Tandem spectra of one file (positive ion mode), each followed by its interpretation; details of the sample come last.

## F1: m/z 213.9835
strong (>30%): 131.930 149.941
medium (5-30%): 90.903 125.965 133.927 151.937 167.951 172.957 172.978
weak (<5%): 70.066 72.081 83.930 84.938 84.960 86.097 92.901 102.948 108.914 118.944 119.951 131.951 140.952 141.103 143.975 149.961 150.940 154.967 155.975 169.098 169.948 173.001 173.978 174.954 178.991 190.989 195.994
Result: Reads as inorganic or metal-containing ion. RT = 7.9 min

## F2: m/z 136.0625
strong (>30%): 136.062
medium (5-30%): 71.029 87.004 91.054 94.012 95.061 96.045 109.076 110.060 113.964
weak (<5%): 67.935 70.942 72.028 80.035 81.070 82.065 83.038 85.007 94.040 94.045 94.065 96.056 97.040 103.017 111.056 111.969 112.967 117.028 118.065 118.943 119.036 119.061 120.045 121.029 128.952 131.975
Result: Best ion formula, uncertain: C5H6N5+. RT = 7.8 min

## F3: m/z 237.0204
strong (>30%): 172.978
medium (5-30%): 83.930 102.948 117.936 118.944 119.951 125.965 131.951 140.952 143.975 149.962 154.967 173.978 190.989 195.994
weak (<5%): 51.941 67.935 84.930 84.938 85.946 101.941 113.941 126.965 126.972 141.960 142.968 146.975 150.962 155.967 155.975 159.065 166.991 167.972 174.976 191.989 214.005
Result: Reads as inorganic or metal-containing ion. RT = 7.8 min

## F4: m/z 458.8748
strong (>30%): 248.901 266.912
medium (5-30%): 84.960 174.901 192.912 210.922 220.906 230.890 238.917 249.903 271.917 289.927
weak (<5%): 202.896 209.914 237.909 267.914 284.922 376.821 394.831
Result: Reads as inorganic or metal-containing ion. RT = 7.8 min

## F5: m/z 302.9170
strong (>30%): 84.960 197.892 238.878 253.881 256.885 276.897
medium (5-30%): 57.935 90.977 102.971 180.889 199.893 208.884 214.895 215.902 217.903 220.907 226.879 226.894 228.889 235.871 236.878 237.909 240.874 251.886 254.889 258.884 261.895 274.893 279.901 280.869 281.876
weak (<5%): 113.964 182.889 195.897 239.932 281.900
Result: Reads as inorganic or metal-containing ion. RT = 7.8 min

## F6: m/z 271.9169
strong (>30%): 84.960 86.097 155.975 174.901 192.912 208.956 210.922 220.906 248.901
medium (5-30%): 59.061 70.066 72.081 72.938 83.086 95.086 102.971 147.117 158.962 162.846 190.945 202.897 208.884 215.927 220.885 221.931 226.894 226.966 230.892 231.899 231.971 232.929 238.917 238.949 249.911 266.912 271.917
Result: Reads as inorganic or metal-containing ion. RT = 7.8 min

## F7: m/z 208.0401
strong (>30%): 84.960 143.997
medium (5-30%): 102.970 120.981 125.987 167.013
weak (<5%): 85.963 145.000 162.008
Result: Probably not a sample metabolite as such: calcium adduct ion, CaC7H10N3O2+. RT = 7.8 min

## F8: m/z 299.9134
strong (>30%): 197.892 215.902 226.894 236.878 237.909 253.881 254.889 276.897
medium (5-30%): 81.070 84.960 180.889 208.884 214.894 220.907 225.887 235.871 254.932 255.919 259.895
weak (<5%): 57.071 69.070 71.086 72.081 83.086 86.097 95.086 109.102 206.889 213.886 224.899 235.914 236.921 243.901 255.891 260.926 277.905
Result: Reads as inorganic or metal-containing ion. RT = 7.9 min

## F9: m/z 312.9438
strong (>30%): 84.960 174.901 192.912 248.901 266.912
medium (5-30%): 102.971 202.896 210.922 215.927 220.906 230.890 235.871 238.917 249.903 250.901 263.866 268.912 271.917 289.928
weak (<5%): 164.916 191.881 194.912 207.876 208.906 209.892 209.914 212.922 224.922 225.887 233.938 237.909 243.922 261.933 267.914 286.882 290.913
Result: Reads as inorganic or metal-containing ion. RT = 7.8 min

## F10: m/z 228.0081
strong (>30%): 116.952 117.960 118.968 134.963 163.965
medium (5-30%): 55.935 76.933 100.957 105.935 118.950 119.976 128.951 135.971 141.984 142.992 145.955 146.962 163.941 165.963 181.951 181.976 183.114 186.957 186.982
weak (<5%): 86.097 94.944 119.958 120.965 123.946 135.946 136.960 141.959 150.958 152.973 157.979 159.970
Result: Reads as inorganic or metal-containing ion. RT = 7.8 min

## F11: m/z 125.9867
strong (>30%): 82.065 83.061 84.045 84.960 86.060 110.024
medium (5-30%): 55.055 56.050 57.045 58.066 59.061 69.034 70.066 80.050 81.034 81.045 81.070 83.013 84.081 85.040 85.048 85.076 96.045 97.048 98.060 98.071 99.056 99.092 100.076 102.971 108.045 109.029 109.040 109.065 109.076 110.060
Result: Reads as inorganic or metal-containing ion. A better scan would help confirm this. RT = 7.9 min

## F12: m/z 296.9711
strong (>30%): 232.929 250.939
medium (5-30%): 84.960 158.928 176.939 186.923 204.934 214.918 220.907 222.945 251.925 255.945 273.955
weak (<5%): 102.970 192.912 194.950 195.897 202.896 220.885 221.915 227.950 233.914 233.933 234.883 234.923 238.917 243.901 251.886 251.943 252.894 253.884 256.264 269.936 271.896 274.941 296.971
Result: Reads as inorganic or metal-containing ion. RT = 7.8 min

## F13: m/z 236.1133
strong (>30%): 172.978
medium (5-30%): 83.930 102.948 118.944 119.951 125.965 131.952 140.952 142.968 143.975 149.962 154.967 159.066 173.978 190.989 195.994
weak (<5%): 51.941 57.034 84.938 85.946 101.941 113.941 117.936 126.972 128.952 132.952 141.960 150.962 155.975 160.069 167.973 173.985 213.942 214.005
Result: The ion is C9H18NO6+. Some main peaks are unassigned, so the spectrum may be mixed. RT = 7.9 min

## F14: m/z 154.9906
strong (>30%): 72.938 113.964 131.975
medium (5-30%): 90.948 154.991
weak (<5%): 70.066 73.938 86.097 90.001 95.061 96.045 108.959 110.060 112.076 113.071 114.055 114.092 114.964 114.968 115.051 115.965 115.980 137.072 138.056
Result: Reads as inorganic or metal-containing ion. RT = 7.9 min

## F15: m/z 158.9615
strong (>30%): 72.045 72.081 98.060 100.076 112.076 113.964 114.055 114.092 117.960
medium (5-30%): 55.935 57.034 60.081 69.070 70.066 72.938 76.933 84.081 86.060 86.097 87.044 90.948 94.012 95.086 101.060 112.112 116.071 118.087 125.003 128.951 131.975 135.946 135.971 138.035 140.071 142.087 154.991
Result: Probably not a sample metabolite as such: iron adduct ion, FeC3H5NO3+. A better scan would help confirm this. RT = 7.8 min

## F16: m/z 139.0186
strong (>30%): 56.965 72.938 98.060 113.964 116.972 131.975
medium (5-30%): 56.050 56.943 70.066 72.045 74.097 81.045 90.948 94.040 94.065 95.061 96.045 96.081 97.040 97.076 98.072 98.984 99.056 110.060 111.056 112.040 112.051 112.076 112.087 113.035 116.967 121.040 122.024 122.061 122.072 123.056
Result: Reads as inorganic or metal-containing ion. A better scan would help confirm this. RT = 7.9 min

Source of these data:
Acquired on: Q Exactive
Study design: Fecal samples from additional Ldlr-/- mice were collected over time to study how diet and intermittent hypoxia and hypercapnia affect the gut metabolome, especially microbial conjugated bile acids. The design is longitudinal with repeated fecal sampling per mouse.
Sample: method: blank injection; run type: blank
Study: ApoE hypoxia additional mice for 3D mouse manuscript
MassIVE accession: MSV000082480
